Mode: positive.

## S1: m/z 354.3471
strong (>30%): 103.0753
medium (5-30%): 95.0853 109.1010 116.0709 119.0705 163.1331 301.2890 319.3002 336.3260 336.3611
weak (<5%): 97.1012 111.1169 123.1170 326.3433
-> By mass alone: 119.0705 C5H11O3+, 116.0709 C5H10NO2+, 109.1010 C8H13+, 103.0753 C5H11O2+, 95.0853 C7H11+. No confident formula. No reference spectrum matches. Eluted at 27.1 min.

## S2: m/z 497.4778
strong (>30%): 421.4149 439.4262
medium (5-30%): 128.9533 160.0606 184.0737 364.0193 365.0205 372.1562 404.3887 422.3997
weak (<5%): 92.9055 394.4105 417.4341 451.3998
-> Ranked ion formulas (unconfirmed): C29H61N4O2+ (48% of fragment height). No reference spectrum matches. Eluted at 28.7 min.

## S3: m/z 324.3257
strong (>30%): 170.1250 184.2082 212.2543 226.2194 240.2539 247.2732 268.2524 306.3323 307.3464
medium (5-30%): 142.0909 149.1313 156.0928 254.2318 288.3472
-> No confident formula. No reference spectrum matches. Eluted at 29.6 min.

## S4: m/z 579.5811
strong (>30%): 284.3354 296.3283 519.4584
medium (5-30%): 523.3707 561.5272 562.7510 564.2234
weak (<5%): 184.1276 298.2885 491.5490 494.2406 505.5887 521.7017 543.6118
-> Best ion formula, uncertain: C37H75N2O2+. This scan alone may not settle the call. Much of the strong signal is not assigned to this ion. Eluted at 29.7 min.

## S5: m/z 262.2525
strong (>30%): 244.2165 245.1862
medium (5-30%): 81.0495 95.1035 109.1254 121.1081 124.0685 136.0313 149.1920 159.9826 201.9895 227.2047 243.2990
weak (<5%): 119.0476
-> Best ion formula, uncertain: C18H32N+. Much of the strong signal is not assigned to this ion. Eluted at 30.9 min.

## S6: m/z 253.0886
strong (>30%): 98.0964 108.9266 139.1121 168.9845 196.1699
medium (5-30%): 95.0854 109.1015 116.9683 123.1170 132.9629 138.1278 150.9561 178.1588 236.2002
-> By mass alone: 139.1121 C9H15O+, 123.1170 C9H15+, 109.1015 C8H13+, 95.0854 C7H11+. No confident formula. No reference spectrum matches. Eluted at 35.7 min.

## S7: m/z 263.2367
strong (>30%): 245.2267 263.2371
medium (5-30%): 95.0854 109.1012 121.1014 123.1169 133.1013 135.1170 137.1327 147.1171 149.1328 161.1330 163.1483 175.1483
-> The ion is C18H31O+. Eluted at 35.9 min.
Assigned peaks: 95.0854: C7H11+ loss of C11H20O; 109.1012: C8H13+ loss of C10H18O; 121.1014: C9H13+ loss of C9H18O; 123.1169: C9H15+ loss of C9H16O; 133.1013: C10H13+ loss of C8H18O; 135.1170: C10H15+ loss of C8H16O; 137.1327: C10H17+ loss of C8H14O; 147.1171: C11H15+ loss of C7H16O; 149.1328: C11H17+ loss of C7H14O; 161.1330: C12H17+ loss of C6H14O; 163.1483: C12H19+ loss of C6H12O; 175.1483: C13H19+ loss of C5H12O; 245.2267: C18H29+ loss of H2O; 263.2371: C18H31O+ (precursor)

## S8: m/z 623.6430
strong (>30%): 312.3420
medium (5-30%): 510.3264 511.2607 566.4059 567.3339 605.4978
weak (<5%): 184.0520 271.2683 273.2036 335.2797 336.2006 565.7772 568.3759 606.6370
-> The ion is C40H83N2O2+. This scan alone may not settle the call. Much of the strong signal is not assigned to this ion. Eluted at 39.2 min.

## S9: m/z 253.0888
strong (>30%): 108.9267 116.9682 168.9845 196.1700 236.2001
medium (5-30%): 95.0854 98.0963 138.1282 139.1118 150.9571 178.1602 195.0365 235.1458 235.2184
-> By mass alone: 139.1118 C9H15O+, 95.0854 C7H11+. No confident formula. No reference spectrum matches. Eluted at 41.9 min.

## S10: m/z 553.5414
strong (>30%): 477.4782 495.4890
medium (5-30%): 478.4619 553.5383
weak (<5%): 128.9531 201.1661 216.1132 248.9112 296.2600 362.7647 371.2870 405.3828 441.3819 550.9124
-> Ranked ion formulas (unconfirmed): C33H69N4O2+ (66% of fragment height). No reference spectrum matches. Eluted at 44.2 min.

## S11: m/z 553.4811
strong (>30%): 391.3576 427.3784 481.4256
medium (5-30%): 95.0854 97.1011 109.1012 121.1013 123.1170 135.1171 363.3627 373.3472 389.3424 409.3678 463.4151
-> Best ion formula, uncertain: C34H65O5+. Eluted at 45.5 min.
Assigned peaks: 95.0854: C7H11+; 97.1011: C7H13+; 109.1012: C8H13+; 121.1013: C9H13+; 123.1170: C9H15+; 135.1171: C10H15+; 363.3627: C25H47O+ loss of C9H18O4; 391.3576: C26H47O2+ loss of C8H18O3; 409.3678: C26H49O3+ loss of C8H16O2; 427.3784: C26H51O4+ loss of C8H14O; 463.4151: C30H55O3+ loss of C4H10O2; 481.4256: C30H57O4+ loss of C4H8O

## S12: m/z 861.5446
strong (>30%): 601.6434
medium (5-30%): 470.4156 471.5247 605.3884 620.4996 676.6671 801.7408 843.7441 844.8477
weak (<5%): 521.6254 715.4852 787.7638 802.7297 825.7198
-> Best ion formula, uncertain: C45H82O13P+. This ion alone may not settle the call. Much of the strong signal is not assigned to this ion. Eluted at 47.2 min.

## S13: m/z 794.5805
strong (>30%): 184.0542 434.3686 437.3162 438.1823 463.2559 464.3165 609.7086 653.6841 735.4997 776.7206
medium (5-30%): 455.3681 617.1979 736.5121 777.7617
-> Best ion formula, uncertain: C42H83NO10P+. The selected precursor is its M+2 isotope peak. Eluted at 48.1 min.

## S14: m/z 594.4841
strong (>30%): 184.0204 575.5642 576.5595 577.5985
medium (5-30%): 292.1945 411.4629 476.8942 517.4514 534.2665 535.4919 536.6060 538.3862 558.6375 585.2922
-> The ion is C32H69NO6P+. This scan alone may not settle the call. Eluted at 48.7 min.

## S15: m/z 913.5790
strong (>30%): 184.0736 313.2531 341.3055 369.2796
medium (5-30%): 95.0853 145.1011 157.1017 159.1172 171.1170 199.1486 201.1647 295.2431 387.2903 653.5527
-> By mass alone: 171.1170 C13H15+, 159.1172 C12H15+, 157.1017 C12H13+, 145.1011 C11H13+, 95.0853 C7H11+. No confident formula. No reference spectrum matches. Eluted at 50.5 min.

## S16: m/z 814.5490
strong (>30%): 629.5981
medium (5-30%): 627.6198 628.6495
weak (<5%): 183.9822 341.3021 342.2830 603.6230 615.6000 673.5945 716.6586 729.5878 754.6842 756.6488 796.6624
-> Best ion formula, uncertain: C44H79NO10P+. The selected precursor is its M+2 isotope peak. Eluted at 50.9 min.

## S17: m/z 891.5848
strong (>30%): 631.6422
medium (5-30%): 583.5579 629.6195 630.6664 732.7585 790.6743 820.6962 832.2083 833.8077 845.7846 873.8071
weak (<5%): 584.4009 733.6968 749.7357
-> A weak lead: PI 38:3, C47H85O13P, [M+H]+. The selected precursor is its M+2 isotope peak. Eluted at 51.8 min.

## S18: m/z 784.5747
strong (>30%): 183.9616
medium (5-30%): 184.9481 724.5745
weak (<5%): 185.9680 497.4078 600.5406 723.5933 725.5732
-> Best ion formula, uncertain: C44H81NO8P+. The selected precursor is its M+2 isotope peak. Eluted at 52.3 min.

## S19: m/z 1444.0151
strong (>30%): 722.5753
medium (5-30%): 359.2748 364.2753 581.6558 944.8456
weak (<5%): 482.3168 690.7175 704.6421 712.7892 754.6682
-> The ion is C82H145N2O14P2+. This ion alone may not settle the call. Much of the strong signal is not assigned to this ion. Eluted at 53.2 min.

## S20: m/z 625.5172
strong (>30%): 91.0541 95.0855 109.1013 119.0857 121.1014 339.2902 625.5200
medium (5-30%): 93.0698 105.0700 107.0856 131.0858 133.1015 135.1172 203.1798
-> Best ion formula, uncertain: C41H69O4+. Eluted at 53.8 min.
Assigned peaks: 91.0541: C7H7+; 93.0698: C7H9+; 95.0855: C7H11+; 105.0700: C8H9+; 107.0856: C8H11+; 109.1013: C8H13+; 119.0857: C9H11+; 121.1014: C9H13+; 131.0858: C10H11+; 133.1015: C10H13+; 135.1172: C10H15+; 203.1798: C15H23+; 339.2902: C21H39O3+; 625.5200: C41H69O4+ (precursor)

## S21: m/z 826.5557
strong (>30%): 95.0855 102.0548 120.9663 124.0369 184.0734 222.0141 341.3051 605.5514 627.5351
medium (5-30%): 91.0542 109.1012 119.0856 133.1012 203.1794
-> Likely formula C45H80NO10P ([M+H]+, ion C45H81NO10P+). This scan alone may not settle the call. Eluted at 53.9 min.
Assigned peaks: 91.0542: C7H7+; 95.0855: C7H11+; 102.0548: C4H8NO2+; 109.1012: C8H13+; 119.0856: C9H11+; 133.1012: C10H13+; 184.0734: C5H15NO4P+; 203.1794: C15H23+; 341.3051: C21H41O3+; 605.5514: C39H73O4+; 627.5351: C41H71O4+ loss of C4H10NO6P
Chance of each structure for C45H80NO10P [M+H]+: CCCCCC=CCC=CCC=CCC=CCCCC(=O)OC(COC(=O)CCCCCCCCCCCCCCCCC)COP(=O)(O)OCCNCC(=O)O: 20%; something else: 80%

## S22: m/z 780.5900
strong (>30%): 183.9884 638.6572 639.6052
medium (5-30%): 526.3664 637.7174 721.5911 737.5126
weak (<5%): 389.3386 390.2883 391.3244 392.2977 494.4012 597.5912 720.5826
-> Best ion formula, uncertain: C45H83NO7P+. This scan alone may not settle the call. Eluted at 56.2 min.

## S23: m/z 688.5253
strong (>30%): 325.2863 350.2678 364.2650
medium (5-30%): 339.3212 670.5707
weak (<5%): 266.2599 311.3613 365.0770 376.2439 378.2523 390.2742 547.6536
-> Likely formula C38H74NO7P ([M+H]+, ion C38H75NO7P+). This scan alone may not settle the call. Eluted at 56.2 min.
Assigned peaks: 364.2650: C25H34NO+

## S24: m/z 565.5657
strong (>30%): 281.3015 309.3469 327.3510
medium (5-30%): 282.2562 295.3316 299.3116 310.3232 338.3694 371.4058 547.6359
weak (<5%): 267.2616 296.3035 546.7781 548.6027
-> The ion is C36H73N2O2+. This scan alone may not settle the call. Much of the strong signal is not assigned to this ion. Eluted at 59.9 min.

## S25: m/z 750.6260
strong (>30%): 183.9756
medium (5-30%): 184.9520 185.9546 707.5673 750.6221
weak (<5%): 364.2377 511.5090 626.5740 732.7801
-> Best ion formula, uncertain: C42H87NO7P+. The selected precursor is its M+2 isotope peak. Eluted at 60.2 min.

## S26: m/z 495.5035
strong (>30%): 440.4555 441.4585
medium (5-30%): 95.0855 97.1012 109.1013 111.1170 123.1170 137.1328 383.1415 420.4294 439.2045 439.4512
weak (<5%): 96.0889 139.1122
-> By mass alone: 137.1328 C10H17+, 123.1170 C9H15+, 111.1170 C8H15+, 109.1013 C8H13+, 97.1012 C7H13+, 95.0855 C7H11+. No confident formula. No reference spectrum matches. Eluted at 65.0 min.

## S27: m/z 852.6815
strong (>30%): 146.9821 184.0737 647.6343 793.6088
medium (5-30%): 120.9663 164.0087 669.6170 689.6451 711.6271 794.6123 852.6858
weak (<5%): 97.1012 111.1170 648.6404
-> Best ion formula, uncertain: C48H96NNaO7P+. Class: Glycerophospholipids. Eluted at 66.5 min.
Assigned peaks: 97.1012: C7H13+; 146.9821: C2H5NaO4P+; 164.0087: C2H8NNaO4P+; 793.6088: C45H87NaO7P+ loss of C3H9N; 852.6858: C48H96NNaO7P+ (precursor)

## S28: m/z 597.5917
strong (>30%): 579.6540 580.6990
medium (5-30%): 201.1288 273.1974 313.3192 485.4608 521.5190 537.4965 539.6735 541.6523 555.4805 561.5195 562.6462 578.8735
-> Best ion formula, uncertain: C37H77N2O3+. This ion alone may not settle the call. Eluted at 66.8 min.

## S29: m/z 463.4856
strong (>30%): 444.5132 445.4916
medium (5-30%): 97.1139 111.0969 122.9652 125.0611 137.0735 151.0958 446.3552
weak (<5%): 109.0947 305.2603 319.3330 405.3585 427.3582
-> Best ion formula, uncertain: C32H63O+. This ion alone may not settle the call. Much of the strong signal is not assigned to this ion. Eluted at 67.5 min.

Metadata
Sample origin: Homo sapiens
Mass spectrometer: LTQ Orbitrap Velos
Study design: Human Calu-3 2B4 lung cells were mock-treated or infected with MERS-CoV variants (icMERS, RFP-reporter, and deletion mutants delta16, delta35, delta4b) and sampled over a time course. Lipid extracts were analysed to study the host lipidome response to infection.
Sample metadata: material: Calu-3 2B4 cells; time: 12 hours; method: lipidomics, positive mode; treatment: MERS-CoV delta4b mutant infection
Dataset: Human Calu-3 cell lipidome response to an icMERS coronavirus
